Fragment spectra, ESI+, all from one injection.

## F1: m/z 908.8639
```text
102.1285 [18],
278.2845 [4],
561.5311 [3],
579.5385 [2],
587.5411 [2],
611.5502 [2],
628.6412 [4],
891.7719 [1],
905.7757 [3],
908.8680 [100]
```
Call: Small ions: 102.1285 C6H16N+. Eluted at 630 s.

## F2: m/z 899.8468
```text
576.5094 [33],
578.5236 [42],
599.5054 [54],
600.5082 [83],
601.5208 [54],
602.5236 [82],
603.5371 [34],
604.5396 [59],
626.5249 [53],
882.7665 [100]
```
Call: Tentative composition C59H111O5+. This ion alone may not settle the call. Estimated probability 0.51. Eluted at 616 s.

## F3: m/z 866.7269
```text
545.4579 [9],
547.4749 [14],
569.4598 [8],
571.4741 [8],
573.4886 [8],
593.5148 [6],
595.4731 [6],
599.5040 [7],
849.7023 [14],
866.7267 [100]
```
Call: Fragments: 599.5040 C39H67O4+, 573.4886 C37H65O4+, 571.4741 C37H63O4+, 545.4579 C35H61O4+. Ion formula C55H96NO6+; adduct and structure open. Class: Glycerolipids. Estimated probability 0.99. Eluted at 578 s.

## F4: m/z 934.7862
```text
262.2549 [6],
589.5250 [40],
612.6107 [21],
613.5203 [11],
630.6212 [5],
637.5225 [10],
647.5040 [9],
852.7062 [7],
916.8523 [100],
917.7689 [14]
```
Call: Assigned ions: 613.5203 C40H69O4+, 612.6107 C42H78NO+. Ion formula C60H104NO6+; adduct and structure open. Eluted at 612 s.

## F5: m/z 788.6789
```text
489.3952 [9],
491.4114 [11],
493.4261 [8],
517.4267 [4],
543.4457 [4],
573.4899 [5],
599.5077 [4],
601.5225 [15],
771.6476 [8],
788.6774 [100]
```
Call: Mass differences fit NH3 to 771.6476. Main product ions: 771.6476 C49H87O6+, 573.4899 C37H65O4+, 517.4267 C33H57O4+, 493.4261 C31H57O4+, 491.4114 C31H55O4+, 489.3952 C31H53O4+. Ion formula C49H90NO6+; adduct and structure open. Class: Glycerolipids. Estimated probability 1.00. Eluted at 565 s.

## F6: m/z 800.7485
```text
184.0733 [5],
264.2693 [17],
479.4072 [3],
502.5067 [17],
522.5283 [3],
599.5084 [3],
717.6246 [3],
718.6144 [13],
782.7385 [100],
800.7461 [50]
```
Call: Likely formula C52H97NO4 ([M+H]+, ion C52H98NO4+). A better scan would help confirm this. Estimated probability 0.80. Eluted at 565 s.
Chance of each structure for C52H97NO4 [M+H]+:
- CCCCCC=CCC=CCCCCCCCC(=O)OCC(NC(=O)CCCCCCCCCCCCCCC)C(O)C=CCCCCCCCCCCCCC (in silico) (0.13)
- not listed (0.87)

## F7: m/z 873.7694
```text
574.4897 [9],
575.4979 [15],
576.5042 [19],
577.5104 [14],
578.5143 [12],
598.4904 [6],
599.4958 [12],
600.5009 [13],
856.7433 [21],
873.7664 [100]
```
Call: Tentative composition C54H101N2O6+. This ion alone may not settle the call. Estimated probability 0.73. Eluted at 601 s.

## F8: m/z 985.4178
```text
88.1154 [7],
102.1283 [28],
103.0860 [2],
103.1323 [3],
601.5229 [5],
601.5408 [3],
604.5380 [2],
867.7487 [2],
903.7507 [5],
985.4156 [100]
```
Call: Small ions: 103.0860 C4H11N2O+, 102.1283 C6H16N+. Eluted at 628 s.

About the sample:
Study design: Plasma from bariatric weight loss clinic patients with different glycemic status (normoglycemic, pre-diabetic, diabetic) and with or without neuropathy was profiled by untargeted metabolomics. The design allows comparing glycemic groups and neuropathy status.
Sample metadata: run type: pooled QC; method: reversed-phase LC-MS positive mode QTOF
Project: Metabolomics Workbench ST000743 - GNPS - Metabolomics of bariatric weight loss
